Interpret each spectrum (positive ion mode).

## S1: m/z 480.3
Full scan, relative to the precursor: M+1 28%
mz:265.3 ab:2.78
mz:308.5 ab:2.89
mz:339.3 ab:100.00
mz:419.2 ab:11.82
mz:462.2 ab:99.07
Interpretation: Best ion formula, uncertain: C23H47NO7P+. A better scan would help confirm this. Retention 2637 s. Collision energy 35.

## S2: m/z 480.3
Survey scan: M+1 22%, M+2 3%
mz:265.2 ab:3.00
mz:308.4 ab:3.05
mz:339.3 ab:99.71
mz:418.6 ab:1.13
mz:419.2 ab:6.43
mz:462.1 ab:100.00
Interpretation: Best ion formula, uncertain: C23H47NO7P+. A better scan would help confirm this. Retention 2646 s. Collision energy 35.

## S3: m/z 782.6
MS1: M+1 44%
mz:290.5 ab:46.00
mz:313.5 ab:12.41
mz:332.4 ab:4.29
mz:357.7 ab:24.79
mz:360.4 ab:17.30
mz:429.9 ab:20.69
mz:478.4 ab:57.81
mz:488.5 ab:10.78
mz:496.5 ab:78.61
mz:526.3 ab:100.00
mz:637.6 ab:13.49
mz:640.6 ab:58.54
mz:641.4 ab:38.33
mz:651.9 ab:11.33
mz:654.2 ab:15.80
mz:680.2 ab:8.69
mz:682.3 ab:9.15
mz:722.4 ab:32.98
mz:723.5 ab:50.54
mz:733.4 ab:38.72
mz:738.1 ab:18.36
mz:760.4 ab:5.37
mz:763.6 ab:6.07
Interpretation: Best ion formula, uncertain: C44H81NO8P+. This spectrum alone may not be enough to confirm it. Retention 2609 s. Collision energy 35.

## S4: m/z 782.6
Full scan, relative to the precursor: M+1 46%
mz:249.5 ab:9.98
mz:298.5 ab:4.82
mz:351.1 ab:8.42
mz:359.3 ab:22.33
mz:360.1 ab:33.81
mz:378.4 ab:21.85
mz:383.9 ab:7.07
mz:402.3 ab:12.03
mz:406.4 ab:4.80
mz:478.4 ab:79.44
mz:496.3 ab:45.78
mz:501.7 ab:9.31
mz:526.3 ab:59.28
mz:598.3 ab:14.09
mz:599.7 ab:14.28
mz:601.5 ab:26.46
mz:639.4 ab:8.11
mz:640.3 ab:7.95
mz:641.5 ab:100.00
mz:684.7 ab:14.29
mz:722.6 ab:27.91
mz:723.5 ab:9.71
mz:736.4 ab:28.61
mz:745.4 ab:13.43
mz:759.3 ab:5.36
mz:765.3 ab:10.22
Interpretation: Best ion formula, uncertain: C44H81NO8P+. This spectrum alone may not be enough to confirm it. Retention 2647 s. Collision energy 35.

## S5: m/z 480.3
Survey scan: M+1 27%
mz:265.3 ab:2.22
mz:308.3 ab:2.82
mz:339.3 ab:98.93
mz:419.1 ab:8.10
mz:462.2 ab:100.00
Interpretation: Best ion formula, uncertain: C23H47NO7P+. A better scan would help confirm this. Retention 2648 s. Collision energy 35.

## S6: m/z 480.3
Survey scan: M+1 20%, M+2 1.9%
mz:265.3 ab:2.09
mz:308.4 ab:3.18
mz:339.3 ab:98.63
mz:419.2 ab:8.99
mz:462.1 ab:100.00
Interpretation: Best ion formula, uncertain: C23H47NO7P+. A better scan would help confirm this. Retention 2643 s. Collision energy 35.

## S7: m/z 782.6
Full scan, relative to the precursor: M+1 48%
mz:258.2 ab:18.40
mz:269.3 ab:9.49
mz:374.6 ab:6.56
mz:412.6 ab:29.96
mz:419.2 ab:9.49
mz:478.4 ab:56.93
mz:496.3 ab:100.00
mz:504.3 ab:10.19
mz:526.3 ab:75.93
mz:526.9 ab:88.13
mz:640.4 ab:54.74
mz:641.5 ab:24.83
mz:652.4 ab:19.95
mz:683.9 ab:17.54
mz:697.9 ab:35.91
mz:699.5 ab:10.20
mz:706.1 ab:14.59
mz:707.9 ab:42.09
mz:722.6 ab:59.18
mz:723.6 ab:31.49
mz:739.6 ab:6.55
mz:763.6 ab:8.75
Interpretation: Best ion formula, uncertain: C44H81NO8P+. This spectrum alone may not be enough to confirm it. Retention 2605 s. Collision energy 35.

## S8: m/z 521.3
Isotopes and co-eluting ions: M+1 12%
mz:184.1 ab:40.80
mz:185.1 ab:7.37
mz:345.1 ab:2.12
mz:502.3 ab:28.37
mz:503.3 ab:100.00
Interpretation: Tentatively the lipid LPC 18:2 (C26H51NO7P, [M]+). What was isolated is the M+1 isotope of that ion. Retention 2594 s. Collision energy 35.

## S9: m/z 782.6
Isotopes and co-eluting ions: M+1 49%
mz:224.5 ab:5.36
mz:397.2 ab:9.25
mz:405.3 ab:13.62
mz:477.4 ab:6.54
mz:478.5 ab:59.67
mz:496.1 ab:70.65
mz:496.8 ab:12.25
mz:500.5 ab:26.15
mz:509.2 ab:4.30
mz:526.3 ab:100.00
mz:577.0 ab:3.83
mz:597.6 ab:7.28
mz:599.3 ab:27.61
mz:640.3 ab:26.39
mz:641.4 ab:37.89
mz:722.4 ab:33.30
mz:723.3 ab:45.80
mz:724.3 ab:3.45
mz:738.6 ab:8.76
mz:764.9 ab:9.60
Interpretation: Best ion formula, uncertain: C44H81NO8P+. This spectrum alone may not be enough to confirm it. Retention 2613 s. Collision energy 35.

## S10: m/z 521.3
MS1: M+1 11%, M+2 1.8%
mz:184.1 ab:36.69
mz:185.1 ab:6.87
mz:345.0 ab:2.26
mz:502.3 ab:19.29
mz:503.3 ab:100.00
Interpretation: Best ion formula, uncertain: C26H51NO7P+. What was isolated is the M+1 isotope of that ion. Retention 2595 s. Collision energy 35.

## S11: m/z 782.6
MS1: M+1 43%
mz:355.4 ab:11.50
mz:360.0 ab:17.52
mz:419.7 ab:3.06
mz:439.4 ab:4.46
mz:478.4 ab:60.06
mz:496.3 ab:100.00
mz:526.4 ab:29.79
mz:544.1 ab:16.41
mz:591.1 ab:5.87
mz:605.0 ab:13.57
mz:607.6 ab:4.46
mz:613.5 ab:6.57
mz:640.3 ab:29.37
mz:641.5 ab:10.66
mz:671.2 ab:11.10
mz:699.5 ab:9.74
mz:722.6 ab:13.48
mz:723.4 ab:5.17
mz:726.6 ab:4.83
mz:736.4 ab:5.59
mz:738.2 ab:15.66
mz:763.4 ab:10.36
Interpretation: Best ion formula, uncertain: C44H81NO8P+. This spectrum alone may not be enough to confirm it. Retention 2653 s. Collision energy 35.

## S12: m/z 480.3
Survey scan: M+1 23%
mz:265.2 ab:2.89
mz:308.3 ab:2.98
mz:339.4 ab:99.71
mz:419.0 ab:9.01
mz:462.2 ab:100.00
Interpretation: Best ion formula, uncertain: C23H47NO7P+. A better scan would help confirm this. Retention 2644 s. Collision energy 35.

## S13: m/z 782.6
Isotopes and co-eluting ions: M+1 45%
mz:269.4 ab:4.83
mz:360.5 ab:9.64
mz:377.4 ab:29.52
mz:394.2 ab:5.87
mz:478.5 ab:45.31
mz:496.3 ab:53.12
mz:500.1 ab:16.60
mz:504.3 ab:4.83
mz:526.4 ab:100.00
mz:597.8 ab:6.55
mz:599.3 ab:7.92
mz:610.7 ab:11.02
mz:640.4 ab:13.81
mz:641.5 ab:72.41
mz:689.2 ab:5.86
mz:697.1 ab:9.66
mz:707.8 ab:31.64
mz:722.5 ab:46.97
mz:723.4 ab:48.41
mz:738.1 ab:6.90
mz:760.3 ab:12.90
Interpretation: Tentatively the lipid PC 36:4 (C44H80NO8P, [M+H]+). This spectrum alone may not be enough to confirm it. Retention 2600 s. Collision energy 35.

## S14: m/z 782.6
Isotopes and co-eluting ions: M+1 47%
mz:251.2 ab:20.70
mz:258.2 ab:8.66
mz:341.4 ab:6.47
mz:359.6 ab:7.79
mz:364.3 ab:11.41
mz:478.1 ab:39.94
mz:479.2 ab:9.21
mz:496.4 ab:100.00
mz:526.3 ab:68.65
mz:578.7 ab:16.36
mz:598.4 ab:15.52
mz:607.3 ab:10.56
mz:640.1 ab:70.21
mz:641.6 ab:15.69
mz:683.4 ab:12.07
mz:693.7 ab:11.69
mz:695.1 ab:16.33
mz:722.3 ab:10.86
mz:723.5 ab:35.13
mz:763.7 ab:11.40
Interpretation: Best ion formula, uncertain: C44H81NO8P+. This spectrum alone may not be enough to confirm it. Retention 2665 s. Collision energy 35.

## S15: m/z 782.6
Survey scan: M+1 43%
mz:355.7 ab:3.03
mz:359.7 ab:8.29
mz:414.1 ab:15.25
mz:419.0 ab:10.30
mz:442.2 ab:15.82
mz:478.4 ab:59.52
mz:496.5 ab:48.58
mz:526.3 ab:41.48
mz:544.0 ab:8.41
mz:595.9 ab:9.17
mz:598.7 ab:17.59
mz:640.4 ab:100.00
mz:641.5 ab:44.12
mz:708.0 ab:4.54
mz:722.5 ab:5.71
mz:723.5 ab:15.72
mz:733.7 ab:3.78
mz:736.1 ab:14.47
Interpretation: Tentatively the lipid PC 36:4 (C44H80NO8P, [M+H]+). This spectrum alone may not be enough to confirm it. Retention 2663 s. Collision energy 35.

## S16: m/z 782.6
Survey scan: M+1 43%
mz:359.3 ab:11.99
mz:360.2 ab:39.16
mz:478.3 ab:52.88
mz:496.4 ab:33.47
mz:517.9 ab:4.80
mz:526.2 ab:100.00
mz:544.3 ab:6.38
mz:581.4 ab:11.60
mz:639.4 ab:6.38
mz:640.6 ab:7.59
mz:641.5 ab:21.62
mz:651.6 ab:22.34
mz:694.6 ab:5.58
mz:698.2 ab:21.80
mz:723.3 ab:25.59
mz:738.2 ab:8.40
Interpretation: Best ion formula, uncertain: C44H81NO8P+. This spectrum alone may not be enough to confirm it. Retention 2598 s. Collision energy 35.

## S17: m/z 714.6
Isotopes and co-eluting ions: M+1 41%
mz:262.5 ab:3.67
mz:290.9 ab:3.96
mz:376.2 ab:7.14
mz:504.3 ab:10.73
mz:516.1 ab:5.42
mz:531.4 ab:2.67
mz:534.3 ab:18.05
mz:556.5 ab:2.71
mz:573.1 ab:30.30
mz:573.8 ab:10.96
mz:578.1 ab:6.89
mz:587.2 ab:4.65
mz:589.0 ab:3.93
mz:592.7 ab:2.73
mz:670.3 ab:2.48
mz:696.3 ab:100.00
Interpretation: Best ion formula, uncertain: C40H76NO9+. This spectrum alone may not be enough to confirm it. Retention 2655 s. Collision energy 35.

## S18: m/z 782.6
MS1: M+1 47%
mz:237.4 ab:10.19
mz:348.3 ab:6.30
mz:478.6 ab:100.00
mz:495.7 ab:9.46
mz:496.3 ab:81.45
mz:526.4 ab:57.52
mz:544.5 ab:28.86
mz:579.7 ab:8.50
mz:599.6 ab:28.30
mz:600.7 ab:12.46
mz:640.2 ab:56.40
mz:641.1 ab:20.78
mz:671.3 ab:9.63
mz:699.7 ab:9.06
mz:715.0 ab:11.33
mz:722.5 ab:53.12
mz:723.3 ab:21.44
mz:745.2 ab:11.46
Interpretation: Best ion formula, uncertain: C44H81NO8P+. This spectrum alone may not be enough to confirm it. Retention 2593 s. Collision energy 35.

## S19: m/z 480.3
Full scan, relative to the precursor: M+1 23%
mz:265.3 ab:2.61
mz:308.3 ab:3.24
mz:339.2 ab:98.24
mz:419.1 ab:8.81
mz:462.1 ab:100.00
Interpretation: Best ion formula, uncertain: C23H47NO7P+. A better scan would help confirm this. Retention 2639 s. Collision energy 35.

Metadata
Organism listed for the study: Spinacia oleracea
Acquired on: LTQ-FT (Thermo Fisher Scientific)
Sample: organism: Spinacia oleracea; treatment: UV cut film; cultivar: Wasesaradaakari; tissue: leaf
